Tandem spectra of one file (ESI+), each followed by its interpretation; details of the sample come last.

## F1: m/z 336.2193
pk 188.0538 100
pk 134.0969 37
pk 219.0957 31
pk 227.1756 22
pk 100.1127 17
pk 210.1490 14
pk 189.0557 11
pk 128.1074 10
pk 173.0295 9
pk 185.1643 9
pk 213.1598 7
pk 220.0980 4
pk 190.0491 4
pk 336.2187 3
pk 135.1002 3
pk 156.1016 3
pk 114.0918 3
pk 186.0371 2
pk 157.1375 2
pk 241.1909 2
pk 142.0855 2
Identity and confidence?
Fragments with one fitting formula: 134.0969 C9H12N+, 128.1074 C7H14NO+, 100.1127 C6H14N+. Observed at 196 s.

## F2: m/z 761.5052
pk 761.5055 100 = precursor
pk 100.1122 27 = C6H14N+
pk 472.2679 20
pk 177.0905 20 = C11H13O2+
pk 729.4791 18 = C40H65N4O8+ (CH4O lost)
pk 364.2109 14 = C20H30NO5+
pk 281.1859 9 = C15H25N2O3+
pk 535.3372 8 = C29H47N2O7+
pk 730.4802 7
pk 140.1071 7 = C8H14NO+
pk 758.4716 7
pk 473.2697 6
pk 327.2272 6 = C17H31N2O4+
pk 296.1856 6 = C16H26NO4+
pk 759.4706 5
pk 440.3124 5 = C23H42N3O5+
pk 172.1328 5 = C9H18NO2+
pk 170.1176 4 = C9H16NO2+
pk 299.2345 4 = C16H31N2O3+
pk 117.0704 4 = C9H9+
pk 138.0915 3 = C8H12NO+
pk 114.1274 3 = C7H16N+
pk 365.2160 3
pk 101.1148 3
pk 328.2319 2
pk 199.1842 2
pk 188.1283 2 = C9H18NO3+
pk 536.3406 2
Best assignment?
Ion C41H69N4O9+, likely [M+H]+ of C41H68N4O9; structure open. This scan alone may not settle the call. Confidence 0.71. Observed at 198 s.
Chance of each structure for C41H68N4O9 [M+H]+: CCC(C)C(C(CC(=O)N1CCCC1C(OC)C(C)C(=O)OC(Cc1ccccc1)C(=O)OC)OC)N(C)C(=O)C(NC(=O)C(C(C)C)N(C)C)C(C)C (in silico) 0.10; not listed 0.90

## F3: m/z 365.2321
pk 347.2212 100 = C21H31O4+ (H2O lost)
pk 315.1966 35 = C20H27O3+ (CH6O2 lost)
pk 365.2307 16 = precursor
pk 348.2246 15
pk 147.1158 14 = C11H15+
pk 133.1014 12 = C10H13+
pk 161.1328 12 = C12H17+
pk 168.0772 10
pk 105.0692 9 = C8H9+
pk 161.0954 8 = C11H13O+
pk 255.1722 8
pk 145.1003 8 = C11H13+
pk 153.0545 6 = C8H9O3+
pk 316.1994 6
pk 193.1200 6
pk 283.1681 6 = C19H23O2+ (C2H10O3 lost)
pk 333.2058 6 = C20H29O4+ (CH4O lost)
pk 135.1003 5
pk 189.0925 5
pk 134.0964 5
pk 223.1345 5
pk 227.1786 5 = C17H23+
pk 107.0853 4 = C8H11+
pk 162.1369 4
pk 135.0424 4
pk 119.0856 4 = C9H11+
pk 201.1637 4
pk 185.1316 4
Best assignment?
Ion C21H33O5+, likely [M+H]+ of C21H32O5; structure open. Confidence 0.83. Observed at 199 s.

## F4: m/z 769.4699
pk 769.4728 100 = precursor
pk 593.3828 11
pk 649.3564 7
pk 234.1468 6 = C12H21NNaO2+
pk 524.3944 6
pk 165.0917 5 = C10H13O2+
pk 262.1393 5 = C10H20N3O5+
pk 170.1159 4 = C7H17NNaO2+
pk 594.4053 4
pk 765.4839 4
pk 438.2887 3
pk 441.2987 3
pk 767.4094 3
pk 362.1526 3
pk 703.3705 3
pk 765.5223 3
pk 713.3495 3
pk 525.2985 3 = C30H41N2O6+
What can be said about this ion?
Best ion formula, uncertain: C40H66N4NaO9+. This ion alone may not settle the call. Confidence 0.61. Observed at 201 s.

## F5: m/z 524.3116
pk 524.3131 100 = precursor
pk 460.3154 77
pk 461.3155 20
pk 150.0914 19 = C9H12NO+
pk 390.2316 18 = C19H36NO5S+
pk 362.2403 10 = C18H33N3NaO3+
pk 377.2261 10
pk 233.1262 10 = C11H18N2NaO2+
pk 418.2580 10
pk 226.1575 10
pk 254.1513 9
pk 228.0053 9
pk 374.7305 8
pk 351.2494 8 = C19H36NaO4+
pk 165.0788 8 = C9H11NO2+•
pk 334.1682 8 = C15H28NO5S+
pk 181.1351 8
pk 170.0980 7 = C7H17NNaS+
pk 196.1297 7
pk 426.7501 7
pk 391.2331 7
pk 275.1742 6
pk 442.3076 6
pk 492.2918 6
pk 403.7442 6
pk 192.1374 6 = C12H18NO+
pk 363.2418 5
pk 515.2794 5
What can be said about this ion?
Best ion formula, uncertain: C25H47N3NaO5S+. Confidence 0.59. Observed at 203 s.
Chance of each structure for C25H47N3O5S [M+Na]+: C=C(C)C(=O)C(CC(C)C)NC(O)C(CCS(C)=O)NC(=O)C(NC(=O)CCCCC)C(C)C 0.13; not listed 0.87

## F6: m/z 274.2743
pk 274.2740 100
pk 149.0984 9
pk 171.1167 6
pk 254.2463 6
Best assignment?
Best ion formula, uncertain: C16H36NO2+. Observed at 204 s.

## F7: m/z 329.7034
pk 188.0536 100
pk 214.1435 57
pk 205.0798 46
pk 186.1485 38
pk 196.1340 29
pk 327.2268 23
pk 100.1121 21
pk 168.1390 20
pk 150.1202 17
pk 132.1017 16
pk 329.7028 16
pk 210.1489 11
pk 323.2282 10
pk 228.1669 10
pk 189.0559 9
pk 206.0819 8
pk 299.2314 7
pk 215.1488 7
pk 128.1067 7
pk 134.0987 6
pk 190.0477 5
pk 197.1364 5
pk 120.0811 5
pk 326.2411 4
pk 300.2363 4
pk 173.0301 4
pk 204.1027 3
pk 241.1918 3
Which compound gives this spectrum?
Fragments with one fitting formula: 100.1121 C6H14N+. Observed at 204 s.

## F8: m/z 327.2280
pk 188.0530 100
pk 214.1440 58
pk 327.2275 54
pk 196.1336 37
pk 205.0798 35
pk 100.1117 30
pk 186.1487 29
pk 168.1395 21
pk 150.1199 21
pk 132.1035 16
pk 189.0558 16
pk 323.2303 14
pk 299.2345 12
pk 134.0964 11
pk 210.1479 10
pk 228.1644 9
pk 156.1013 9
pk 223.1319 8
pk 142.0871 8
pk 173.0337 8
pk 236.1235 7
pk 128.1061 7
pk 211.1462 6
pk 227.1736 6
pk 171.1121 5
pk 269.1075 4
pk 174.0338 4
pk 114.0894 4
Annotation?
Fragments with one fitting formula: 142.0871 C7H12NO2+, 134.0964 C9H12N+, 100.1117 C6H14N+. Observed at 205 s.

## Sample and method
Sample origin: Cyanobacteria
Instrument: maXis
Dataset: Cyanobacteria Plate 32 33 34
